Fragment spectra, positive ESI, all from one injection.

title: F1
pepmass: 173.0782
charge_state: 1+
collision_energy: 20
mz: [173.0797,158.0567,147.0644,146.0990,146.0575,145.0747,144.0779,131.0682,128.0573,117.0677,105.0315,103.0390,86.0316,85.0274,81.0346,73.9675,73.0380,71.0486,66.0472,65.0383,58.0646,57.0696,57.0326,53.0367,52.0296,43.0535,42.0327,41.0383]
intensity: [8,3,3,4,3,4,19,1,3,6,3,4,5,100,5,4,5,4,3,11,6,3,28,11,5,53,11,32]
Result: C8H13O4+; most likely C8H12O4 as [M+H]+. No structure assigned. tR 318 s.
Peak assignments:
- 173.0797: C8H13O4+ precursor
- 85.0274: C4H5O2+ (C4H8O2 lost)
- 81.0346: C5H5O+ (C3H8O3 lost)
- 71.0486: C4H7O+
- 65.0383: C5H5+
- 57.0326: C3H5O+
- 53.0367: C4H5+
- 43.0535: C3H7+
- 41.0383: C3H5+
Possible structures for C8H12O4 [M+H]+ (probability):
- (5-oxooxolan-3-yl) 2-methylpropanoate, CC(C)C(=O)OC1COC(=O)C1: 0.11
- (5-oxooxolan-2-yl) 2-methylpropanoate, CC(C)C(=O)OC1CCC(=O)O1: 0.03
- propyl 5-oxooxolane-2-carboxylate, CCCOC(=O)C1CCC(=O)O1: 0.03
- something else: 0.83

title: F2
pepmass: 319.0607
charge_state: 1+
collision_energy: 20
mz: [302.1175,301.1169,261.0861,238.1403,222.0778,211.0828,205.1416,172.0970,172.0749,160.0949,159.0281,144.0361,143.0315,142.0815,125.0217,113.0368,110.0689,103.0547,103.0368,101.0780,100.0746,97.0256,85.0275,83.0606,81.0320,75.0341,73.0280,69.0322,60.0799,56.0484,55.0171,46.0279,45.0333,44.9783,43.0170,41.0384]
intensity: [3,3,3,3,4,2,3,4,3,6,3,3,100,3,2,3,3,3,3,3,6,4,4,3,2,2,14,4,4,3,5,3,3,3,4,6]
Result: C12H15O10+; most likely C12H14O10 as [M+H]+. No structure assigned. This scan alone may not settle the call. tR 323 s.
Peak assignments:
- 143.0315: C6H7O4+
- 85.0275: C4H5O2+
- 73.0280: C3H5O2+
- 69.0322: C4H5O+
- 55.0171: C3H3O+
- 41.0384: C3H5+

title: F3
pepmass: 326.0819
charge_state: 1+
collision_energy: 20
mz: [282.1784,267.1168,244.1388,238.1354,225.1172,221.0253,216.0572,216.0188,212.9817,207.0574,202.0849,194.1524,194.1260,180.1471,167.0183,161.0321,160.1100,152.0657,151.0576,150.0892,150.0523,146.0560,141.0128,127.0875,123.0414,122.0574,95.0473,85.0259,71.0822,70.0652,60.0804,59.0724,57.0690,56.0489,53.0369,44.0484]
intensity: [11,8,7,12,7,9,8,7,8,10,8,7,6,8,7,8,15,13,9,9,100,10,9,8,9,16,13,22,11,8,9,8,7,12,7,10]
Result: Losses from the precursor: C6H8O6 to 150.0523. Low-mass fragments fit 127.0875 C6H11N2O+, 70.0652 C4H8N+, 60.0804 C3H10N+, 57.0690 C4H9+, 56.0489 C3H6N+, 44.0484 C2H6N+. Formula candidates: C12H17NNaO8+ (score 0.26, explains 78%). tR 324 s.

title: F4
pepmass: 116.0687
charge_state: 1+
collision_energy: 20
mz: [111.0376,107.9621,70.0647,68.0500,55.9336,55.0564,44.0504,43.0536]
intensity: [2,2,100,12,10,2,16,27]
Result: [M+H]+ of C5H9NO2; a weak lead is Proline, O=C(O)C1CCCN1 or something close to it. tR 327 s.
Peak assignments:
- 70.0647: C4H8N+ (CH2O2 lost)
- 68.0500: C4H6N+ (CH4O2 lost)
- 44.0504: C2H6N+ (C3H4O2 lost)
- 43.0536: C3H7+ (C2H3NO2 lost)
Possible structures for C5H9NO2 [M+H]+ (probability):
- Proline, O=C(O)C1CCCN1: 0.31
- something else: 0.69

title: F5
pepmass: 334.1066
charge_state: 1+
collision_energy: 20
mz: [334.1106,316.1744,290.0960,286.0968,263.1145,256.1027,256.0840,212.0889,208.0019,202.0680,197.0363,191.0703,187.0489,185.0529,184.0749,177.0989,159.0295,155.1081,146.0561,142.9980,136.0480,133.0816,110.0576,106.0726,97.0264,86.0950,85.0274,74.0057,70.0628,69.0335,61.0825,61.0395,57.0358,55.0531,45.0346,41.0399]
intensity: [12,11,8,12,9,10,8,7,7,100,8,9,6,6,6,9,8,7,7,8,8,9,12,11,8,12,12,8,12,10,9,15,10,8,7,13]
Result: Likely N2,N2-Dimethylguanosine, CN(C)c1nc2c(ncn2C2OC(CO)C(O)C2O)c(=O)[nH]1 (C12H17N5O5, [M+Na]+). This ion alone may not settle the call. tR 328 s.
Peak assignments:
- 334.1106: C12H17N5NaO5+ precursor
- 263.1145: C12H15N4O3+ (H2NNaO2 lost)
- 256.0840: C12H10N5O2+ (H7NaO3 lost)
- 142.9980: C5H3O5+
- 86.0950: C5H12N+
- 69.0335: C4H5O+
- 55.0531: C4H7+
- 45.0346: C2H5O+
- 41.0399: C3H5+

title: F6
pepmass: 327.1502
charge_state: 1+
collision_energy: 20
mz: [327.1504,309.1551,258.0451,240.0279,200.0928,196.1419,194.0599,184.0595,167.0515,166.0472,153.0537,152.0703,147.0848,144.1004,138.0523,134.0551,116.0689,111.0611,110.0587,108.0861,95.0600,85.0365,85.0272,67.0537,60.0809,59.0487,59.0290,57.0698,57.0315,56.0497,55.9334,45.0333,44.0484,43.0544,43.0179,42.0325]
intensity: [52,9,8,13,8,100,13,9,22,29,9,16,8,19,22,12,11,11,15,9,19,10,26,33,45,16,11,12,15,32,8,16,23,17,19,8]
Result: Low-mass fragments fit 116.0689 C5H10NO2+, 60.0809 C3H10N+, 59.0487 C3H7O+, 57.0698 C4H9+, 57.0315 C3H5O+, 56.0497 C3H6N+, 45.0333 C2H5O+, 44.0484 C2H6N+, 43.0544 C3H7+, 43.0179 C2H3O+, 42.0325 C2H4N+. tR 335 s.

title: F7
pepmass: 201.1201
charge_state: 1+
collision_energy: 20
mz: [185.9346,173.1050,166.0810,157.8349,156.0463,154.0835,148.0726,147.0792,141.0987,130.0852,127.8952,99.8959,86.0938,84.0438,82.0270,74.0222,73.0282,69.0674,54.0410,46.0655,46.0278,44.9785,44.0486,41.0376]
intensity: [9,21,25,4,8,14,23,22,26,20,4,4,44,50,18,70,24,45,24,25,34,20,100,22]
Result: Best ion formula, uncertain: C9H17N2O3+. May be an in-source fragment. tR 338 s.
Peak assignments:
- 130.0852: C6H12NO2+ (C3H5NO lost)
- 84.0438: C4H6NO+
- 82.0270: C4H4NO+
- 74.0222: C2H4NO2+
- 73.0282: C3H5O2+
- 46.0655: C2H8N+
- 46.0278: CH4NO+
- 44.0486: C2H6N+
- 41.0376: C3H5+

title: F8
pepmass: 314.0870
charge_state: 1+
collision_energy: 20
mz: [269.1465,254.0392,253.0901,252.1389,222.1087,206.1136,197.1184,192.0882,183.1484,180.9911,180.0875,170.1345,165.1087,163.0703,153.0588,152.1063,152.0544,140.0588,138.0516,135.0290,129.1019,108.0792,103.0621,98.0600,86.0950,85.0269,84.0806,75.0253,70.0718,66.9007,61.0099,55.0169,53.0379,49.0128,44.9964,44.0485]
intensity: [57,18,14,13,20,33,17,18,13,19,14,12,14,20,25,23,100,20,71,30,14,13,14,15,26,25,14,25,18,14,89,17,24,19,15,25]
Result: Low-mass fragments fit 86.0950 C5H12N+, 84.0806 C5H10N+, 55.0169 C3H3O+, 44.0485 C2H6N+. Commonly read as 86.0950 (leucine or isoleucine immonium), though other structures fit. tR 338 s.

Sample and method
Species: Homo sapiens
Mass spectrometer: Bruker TIMS tof MS
Preparation in this study: Urine centrifuged, passed through 10 kDa FASP membrane (filtrate and residue collected) or left untreated, water-diluted; reversed-phase C18 LC, Bruker timsTOF/QTOF, positive mode, auto-MS/MS.
Extract: FASP filtrate
Material: urine
Sample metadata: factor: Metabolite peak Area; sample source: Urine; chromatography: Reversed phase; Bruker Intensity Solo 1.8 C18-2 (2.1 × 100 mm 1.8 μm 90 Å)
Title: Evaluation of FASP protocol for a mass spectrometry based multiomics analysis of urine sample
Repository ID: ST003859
